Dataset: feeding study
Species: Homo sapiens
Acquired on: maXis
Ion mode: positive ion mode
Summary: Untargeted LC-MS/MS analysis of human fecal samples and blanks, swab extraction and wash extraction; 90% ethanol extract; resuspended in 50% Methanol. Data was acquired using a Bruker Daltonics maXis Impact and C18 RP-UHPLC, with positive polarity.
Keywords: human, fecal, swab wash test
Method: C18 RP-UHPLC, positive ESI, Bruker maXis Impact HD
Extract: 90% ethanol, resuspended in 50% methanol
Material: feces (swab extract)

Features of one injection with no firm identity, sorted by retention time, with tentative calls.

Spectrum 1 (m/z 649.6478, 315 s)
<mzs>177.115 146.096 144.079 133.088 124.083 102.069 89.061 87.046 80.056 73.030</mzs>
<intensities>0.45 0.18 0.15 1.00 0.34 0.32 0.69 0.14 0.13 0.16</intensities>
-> Low-mass fragments fit 89.061 C4H9O2+, 73.030 C3H5O2+.

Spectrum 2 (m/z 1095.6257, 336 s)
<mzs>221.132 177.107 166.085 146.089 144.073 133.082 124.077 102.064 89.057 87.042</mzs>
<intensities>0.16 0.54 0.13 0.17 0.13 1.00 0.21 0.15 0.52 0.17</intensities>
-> Ion formula probably C48H96NaO25+. Another ion of the same compound would help confirm this. Much of the strong signal is not assigned to this ion.

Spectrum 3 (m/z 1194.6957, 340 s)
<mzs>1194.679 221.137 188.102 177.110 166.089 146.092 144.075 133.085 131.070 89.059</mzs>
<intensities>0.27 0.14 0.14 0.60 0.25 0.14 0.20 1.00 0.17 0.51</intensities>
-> Low-mass fragments fit 144.075 C5H10N3O2+, 89.059 C4H9O2+.
